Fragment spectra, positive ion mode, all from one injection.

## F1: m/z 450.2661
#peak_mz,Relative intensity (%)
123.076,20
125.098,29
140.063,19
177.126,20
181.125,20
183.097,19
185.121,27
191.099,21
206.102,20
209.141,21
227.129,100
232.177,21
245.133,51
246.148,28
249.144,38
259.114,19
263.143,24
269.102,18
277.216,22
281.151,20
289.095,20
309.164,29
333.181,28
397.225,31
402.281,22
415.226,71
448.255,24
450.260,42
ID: Ion formula probably C21H40NO9+. This scan alone may not settle the call. Observed at 4.4 min.

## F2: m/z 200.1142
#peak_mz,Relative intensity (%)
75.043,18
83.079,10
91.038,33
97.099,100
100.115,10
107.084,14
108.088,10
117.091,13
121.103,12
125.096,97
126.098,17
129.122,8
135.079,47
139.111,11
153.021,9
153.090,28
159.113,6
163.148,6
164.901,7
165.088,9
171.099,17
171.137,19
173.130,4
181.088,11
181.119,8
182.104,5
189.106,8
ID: Composition C6H18NO6+; not identified further. This scan alone may not settle the call. Some main peaks are unassigned, so the spectrum may be mixed. Observed at 4.3 min.

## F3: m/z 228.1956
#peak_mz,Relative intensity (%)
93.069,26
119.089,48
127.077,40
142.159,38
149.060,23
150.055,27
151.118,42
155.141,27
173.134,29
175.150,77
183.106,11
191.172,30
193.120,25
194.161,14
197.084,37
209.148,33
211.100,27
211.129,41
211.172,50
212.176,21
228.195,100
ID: Ion formula probably C13H26NO2+. Observed at 4.4 min.

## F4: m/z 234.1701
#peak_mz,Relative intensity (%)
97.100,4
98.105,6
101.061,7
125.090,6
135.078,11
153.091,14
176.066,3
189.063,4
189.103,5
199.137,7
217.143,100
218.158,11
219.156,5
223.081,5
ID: Likely formula C11H20O4 ([M+NH4]+, ion C11H24NO4+). This scan alone may not settle the call. Observed at 4.3 min.
Peaks: 101.061 = C5H9O2+; 153.091 = C9H13O2+ (C2H11NO2 lost); 217.143 = C11H21O4+ (NH3 lost)

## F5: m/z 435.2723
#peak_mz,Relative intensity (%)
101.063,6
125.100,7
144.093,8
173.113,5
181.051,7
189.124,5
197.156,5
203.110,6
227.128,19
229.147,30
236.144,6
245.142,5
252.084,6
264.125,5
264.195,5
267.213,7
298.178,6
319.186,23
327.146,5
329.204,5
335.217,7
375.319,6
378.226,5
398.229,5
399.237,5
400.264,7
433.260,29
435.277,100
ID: Ion formula probably C25H39O6+. This scan alone may not settle the call. Observed at 4.6 min.

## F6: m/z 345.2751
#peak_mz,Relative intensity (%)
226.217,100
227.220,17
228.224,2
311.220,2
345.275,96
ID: [M+H]+ of C18H36N2O4; probably CCCCCCCCCCCC(=O)NCCN(CCO)CC(=O)O or a near isomer. Likely class: Carboxylic acids and derivatives. Observed at 4.6 min.
Peaks: 226.217 = C14H28NO+; 345.275 = precursor
Candidates for C18H36N2O4 [M+H]+, with the chance of each: CCCCCCCCCCCC(=O)NCCN(CCO)CC(=O)O, p=0.70; none of these, p=0.30

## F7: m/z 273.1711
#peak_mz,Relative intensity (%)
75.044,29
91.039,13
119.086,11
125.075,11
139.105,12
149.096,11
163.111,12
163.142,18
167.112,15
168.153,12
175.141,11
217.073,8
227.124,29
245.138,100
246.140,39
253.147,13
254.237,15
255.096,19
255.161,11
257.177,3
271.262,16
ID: Losses from the precursor: H2O to 255.161. Small ions: 91.039 C3H7O3+, 75.044 C3H7O2+. No confident formula. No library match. Observed at 4.3 min.

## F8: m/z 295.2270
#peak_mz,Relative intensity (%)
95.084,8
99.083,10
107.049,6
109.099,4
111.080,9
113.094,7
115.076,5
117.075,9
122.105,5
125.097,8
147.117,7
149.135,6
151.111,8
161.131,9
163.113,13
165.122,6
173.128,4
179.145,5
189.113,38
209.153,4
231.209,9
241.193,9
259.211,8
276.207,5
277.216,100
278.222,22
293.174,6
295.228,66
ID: Composition C18H31O3+; not identified further. Observed at 4.2 min.
Peaks: 95.084 = C7H11+; 107.049 = C7H7O+; 111.080 = C7H11O+; 115.076 = C6H11O2+; 125.097 = C8H13O+; 147.117 = C11H15+; 151.111 = C10H15O+; 161.131 = C12H17+; 209.153 = C13H21O2+ (C5H10O lost); 231.209 = C17H27+ (CH2O2 + H2O lost); 241.193 = C18H25+ (3 H2O lost); 277.216 = C18H29O2+ (H2O lost); 295.228 = precursor

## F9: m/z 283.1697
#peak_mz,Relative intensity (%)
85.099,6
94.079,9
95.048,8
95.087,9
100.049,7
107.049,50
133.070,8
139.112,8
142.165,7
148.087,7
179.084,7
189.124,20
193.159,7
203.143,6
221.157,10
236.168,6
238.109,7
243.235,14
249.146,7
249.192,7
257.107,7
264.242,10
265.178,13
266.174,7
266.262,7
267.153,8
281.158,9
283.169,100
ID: Composition C19H23O2+; not identified further. This scan alone may not settle the call. Observed at 4.3 min.

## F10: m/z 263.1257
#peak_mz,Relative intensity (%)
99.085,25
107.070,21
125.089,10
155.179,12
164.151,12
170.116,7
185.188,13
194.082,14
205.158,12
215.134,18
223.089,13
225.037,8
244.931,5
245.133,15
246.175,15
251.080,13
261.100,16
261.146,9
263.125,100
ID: Ion formula probably C13H20NaO4+. This scan alone may not settle the call. Some main peaks are unassigned, so the spectrum may be mixed. Observed at 4.6 min.

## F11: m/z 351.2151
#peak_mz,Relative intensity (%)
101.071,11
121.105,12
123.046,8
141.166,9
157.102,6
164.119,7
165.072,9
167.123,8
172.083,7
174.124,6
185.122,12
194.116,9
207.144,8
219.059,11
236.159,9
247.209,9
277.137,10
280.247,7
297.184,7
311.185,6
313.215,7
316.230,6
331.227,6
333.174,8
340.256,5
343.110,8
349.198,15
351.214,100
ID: Ion formula probably C20H31O5+. Observed at 4.4 min.

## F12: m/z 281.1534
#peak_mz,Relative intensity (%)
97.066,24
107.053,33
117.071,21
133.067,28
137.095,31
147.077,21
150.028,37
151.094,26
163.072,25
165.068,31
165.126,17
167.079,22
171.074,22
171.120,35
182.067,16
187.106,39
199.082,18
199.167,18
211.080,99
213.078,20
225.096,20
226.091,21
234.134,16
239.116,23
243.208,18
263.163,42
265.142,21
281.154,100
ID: Composition C19H21O2+; not identified further. This scan alone may not settle the call. Some main peaks are unassigned, so the spectrum may be mixed. Observed at 4.6 min.

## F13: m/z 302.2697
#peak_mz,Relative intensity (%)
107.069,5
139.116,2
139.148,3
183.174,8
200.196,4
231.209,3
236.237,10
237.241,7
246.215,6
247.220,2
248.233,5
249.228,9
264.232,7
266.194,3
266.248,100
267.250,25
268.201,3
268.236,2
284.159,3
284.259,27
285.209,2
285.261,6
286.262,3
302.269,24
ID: A weak lead: SPB 17:1;O3, C17H35NO3, [M+H]+. Observed at 4.7 min.
Peaks: 107.069 = C4H11O3+; 183.174 = C12H23O+; 236.237 = C16H30N+ (CH6O3 lost); 266.248 = C17H32NO+ (2 H2O lost); 284.259 = C17H34NO2+ (H2O lost); 302.269 = precursor

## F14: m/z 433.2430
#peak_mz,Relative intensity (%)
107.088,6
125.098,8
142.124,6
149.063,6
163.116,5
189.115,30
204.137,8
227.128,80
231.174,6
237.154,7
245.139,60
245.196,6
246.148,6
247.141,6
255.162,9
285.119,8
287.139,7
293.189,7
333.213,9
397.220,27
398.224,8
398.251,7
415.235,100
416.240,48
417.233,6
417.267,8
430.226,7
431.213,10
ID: Ion formula probably C21H37O9+. Observed at 4.3 min.
Peaks: 227.128 = C12H19O4+; 231.174 = C16H23O+; 245.139 = C12H21O5+; 285.119 = C10H21O9+; 397.220 = C21H33O7+ (2 H2O lost); 415.235 = C21H35O8+ (H2O lost)

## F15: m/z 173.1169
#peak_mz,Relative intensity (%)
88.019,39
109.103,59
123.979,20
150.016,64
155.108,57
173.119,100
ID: Composition C9H17O3+; not identified further. This scan alone may not settle the call. Observed at 4.2 min.

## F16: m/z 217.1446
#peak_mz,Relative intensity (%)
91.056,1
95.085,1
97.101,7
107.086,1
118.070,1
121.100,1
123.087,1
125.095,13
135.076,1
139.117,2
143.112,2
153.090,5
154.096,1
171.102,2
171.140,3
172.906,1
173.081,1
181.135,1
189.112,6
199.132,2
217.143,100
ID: [M+H]+ of C11H20O4; best candidate, uncertain: azelaic acid monoethyl ester, CCOC(=O)CCCCCCCC(=O)O. Observed at 4.3 min.
Peaks: 95.085 = C7H11+; 97.101 = C7H13+; 107.086 = C8H11+; 121.100 = C9H13+ (C2H8O4 lost); 125.095 = C8H13O+ (C3H8O3 lost); 153.090 = C9H13O2+ (C2H8O2 lost); 171.102 = C9H15O3+ (C2H6O lost); 173.081 = C8H13O4+ (C3H8 lost); 189.112 = C9H17O4+ (C2H4 lost); 199.132 = C11H19O3+ (H2O lost); 217.143 = precursor
Candidates for C11H20O4 [M+H]+, with the chance of each: azelaic acid monoethyl ester, CCOC(=O)CCCCCCCC(=O)O, p=0.68; none of these, p=0.32

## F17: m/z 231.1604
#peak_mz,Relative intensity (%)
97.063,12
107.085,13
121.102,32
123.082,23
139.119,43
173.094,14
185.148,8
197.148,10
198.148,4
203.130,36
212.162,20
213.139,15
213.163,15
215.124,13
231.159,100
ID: Ion formula probably C12H23O4+. This scan alone may not settle the call. Observed at 4.7 min.

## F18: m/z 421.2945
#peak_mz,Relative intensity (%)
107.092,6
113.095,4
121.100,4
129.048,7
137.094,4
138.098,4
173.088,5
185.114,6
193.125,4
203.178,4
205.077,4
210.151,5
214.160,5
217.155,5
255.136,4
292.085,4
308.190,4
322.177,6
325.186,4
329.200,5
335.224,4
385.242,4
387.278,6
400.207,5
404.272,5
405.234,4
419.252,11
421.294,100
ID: No confident formula. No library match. Observed at 4.5 min.

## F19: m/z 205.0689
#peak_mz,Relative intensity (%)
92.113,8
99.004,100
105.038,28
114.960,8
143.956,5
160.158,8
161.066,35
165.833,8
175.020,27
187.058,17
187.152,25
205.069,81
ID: Ion formula probably C6H14NaO6+. This ion alone may not settle the call. Observed at 4.4 min.
Peaks: 99.004 = C2H4NaO3+; 175.020 = C4H8NaO6+ (C2H6 lost); 187.058 = C6H12NaO5+ (H2O lost); 205.069 = precursor

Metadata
Organism or sample type: Homo sapiens
Instrument: maXis
Preparation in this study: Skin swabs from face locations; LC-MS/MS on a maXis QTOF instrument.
Time: day 14, 24 hours after use
Material: facial skin swab
Treatment: Colgate facial cleanser
Title: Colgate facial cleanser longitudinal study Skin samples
Keywords: Facial cleanser, skin, temporal
